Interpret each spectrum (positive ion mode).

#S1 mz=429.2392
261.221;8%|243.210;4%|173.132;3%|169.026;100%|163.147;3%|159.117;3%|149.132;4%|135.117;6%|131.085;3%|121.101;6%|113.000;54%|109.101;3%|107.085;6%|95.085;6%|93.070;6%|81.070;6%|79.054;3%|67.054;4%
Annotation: Tentative composition C22H38O6P+. Another ion of the same compound would help confirm this. (p = 0.74). Observed at 630 s.
Peak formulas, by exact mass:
261.221: C18H29O+
169.026: C4H10O5P+
149.132: C11H17+
135.117: C10H15+
121.101: C9H13+
113.000: CH6O4P+
107.085: C8H11+
95.085: C7H11+
93.070: C7H9+
81.070: C6H9+

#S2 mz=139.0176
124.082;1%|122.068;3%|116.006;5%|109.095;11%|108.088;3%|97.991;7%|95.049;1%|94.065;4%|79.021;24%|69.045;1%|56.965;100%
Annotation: Reads as calcium adduct ion (CaC4H7N2O+). A better scan would help confirm this. (p = 0.91). Observed at 271 s.

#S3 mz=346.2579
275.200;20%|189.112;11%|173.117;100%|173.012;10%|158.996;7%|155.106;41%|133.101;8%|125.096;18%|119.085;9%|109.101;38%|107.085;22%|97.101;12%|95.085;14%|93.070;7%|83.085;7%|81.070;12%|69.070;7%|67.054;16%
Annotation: Ion C18H36NO5+, likely [M+NH4]+ of C18H32O5; structure open. (p = 0.84). Observed at 434 s.
Peak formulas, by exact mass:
275.200: C18H27O2+
189.112: C9H17O4+
173.117: C9H17O3+
155.106: C9H15O2+
133.101: C10H13+
125.096: C8H13O+
119.085: C9H11+
109.101: C8H13+
107.085: C8H11+
97.101: C7H13+
95.085: C7H11+
93.070: C7H9+
83.085: C6H11+
81.070: C6H9+
69.070: C5H9+
67.054: C5H7+

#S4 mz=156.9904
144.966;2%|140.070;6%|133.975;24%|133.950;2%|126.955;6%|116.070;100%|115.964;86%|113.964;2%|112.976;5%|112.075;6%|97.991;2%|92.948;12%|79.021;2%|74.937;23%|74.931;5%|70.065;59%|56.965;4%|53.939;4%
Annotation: No annotation. Observed at 803 s.

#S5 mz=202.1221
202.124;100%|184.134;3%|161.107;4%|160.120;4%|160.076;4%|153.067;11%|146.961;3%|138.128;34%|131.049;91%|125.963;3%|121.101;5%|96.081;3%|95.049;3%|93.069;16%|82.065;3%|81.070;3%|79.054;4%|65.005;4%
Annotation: Formula candidates: C13H16NO+ (score 0.79, explains 66%). If right, neutral C13H15NO, [M+H]+. Under C13H16NO+: fragments: 160.076 C10H10NO+, 131.049 C9H7O+, 121.101 C9H13+, 93.069 C7H9+, 79.054 C6H7+. Observed at 268 s.

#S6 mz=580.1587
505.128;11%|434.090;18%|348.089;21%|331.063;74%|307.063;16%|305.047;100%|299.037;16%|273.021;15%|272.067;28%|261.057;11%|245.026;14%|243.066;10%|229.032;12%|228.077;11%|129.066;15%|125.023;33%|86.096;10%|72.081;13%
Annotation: Losses from the precursor: C2H5NO2 to 505.128. Small ions: 129.066 C5H9N2O2+, 125.023 C6H5O3+, 86.096 C5H12N+, 72.081 C4H10N+. Observed at 333 s.

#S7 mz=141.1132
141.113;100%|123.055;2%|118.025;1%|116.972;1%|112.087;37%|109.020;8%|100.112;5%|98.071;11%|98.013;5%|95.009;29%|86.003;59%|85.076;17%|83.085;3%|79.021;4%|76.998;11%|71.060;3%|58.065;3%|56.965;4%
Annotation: Ion C6H13N4+, likely [M+H]+ of C6H12N4; structure open. Observed at 520 s.

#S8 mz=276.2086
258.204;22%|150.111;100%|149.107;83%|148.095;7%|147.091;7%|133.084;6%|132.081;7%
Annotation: Small ions: 149.107 C9H13N2+, 132.081 C9H10N+. Observed at 416 s.

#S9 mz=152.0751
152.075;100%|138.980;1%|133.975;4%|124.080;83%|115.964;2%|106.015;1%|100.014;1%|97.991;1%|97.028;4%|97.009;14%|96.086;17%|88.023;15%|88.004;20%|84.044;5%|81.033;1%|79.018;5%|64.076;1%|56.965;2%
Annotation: Losses from the precursor: CO to 124.080. Observed at 264 s.

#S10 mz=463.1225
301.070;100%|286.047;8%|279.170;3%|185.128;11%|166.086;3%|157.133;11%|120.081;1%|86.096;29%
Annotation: Losses from the precursor: C6H10O5 to 301.070. Small ions: 157.133 C8H17N2O+, 86.096 C5H12N+. Possible markers: 86.096 (leucine or isoleucine immonium). Observed at 355 s.

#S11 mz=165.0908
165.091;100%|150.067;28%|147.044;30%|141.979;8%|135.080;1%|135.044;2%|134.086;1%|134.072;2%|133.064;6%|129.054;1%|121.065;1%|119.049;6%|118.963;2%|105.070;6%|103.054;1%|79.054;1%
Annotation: Ion formula C10H13O2+; adduct and structure open. (p = 1.00). Observed at 264 s.
Structure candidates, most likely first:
3,4-Dimethoxyphenethyl alcohol, COc1ccc(CCO)cc1OC as [M+H-H2O]+ 0.07
1-(3,4-dimethoxyphenyl)ethanol, COc1ccc(C(C)O)cc1OC as [M+H-H2O]+ 0.07
3,4-Dimethoxystyrene, C=Cc1ccc(OC)c(OC)c1 as [M+H]+ 0.05
none of these 0.81
Peak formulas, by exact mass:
165.091: C10H13O2+ (precursor)
150.067: C9H10O2+•
135.044: C8H7O2+
133.064: C9H9O+
119.049: C8H7O+
105.070: C8H9+

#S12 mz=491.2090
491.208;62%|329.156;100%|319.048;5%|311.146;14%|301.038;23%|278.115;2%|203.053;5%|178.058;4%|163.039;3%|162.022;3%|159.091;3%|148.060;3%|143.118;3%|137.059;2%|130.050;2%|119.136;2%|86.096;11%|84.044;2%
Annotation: Losses from the precursor: C6H10O5 to 329.156, C6H12O6 to 311.146. Small ions: 86.096 C5H12N+. Observed at 338 s.

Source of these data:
Species: Nicotiana benthamiana
Instrument: Q Exactive
Study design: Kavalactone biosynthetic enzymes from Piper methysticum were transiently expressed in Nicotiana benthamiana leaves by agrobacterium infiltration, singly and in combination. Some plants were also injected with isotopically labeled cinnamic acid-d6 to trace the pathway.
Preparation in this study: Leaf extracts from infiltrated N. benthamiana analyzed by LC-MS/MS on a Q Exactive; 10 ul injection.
Treatment: cinnamic acid-d6 injection
Genotype: expressing PmSPS1, PmSPS2 and PmOMT4
Material: leaf
Project: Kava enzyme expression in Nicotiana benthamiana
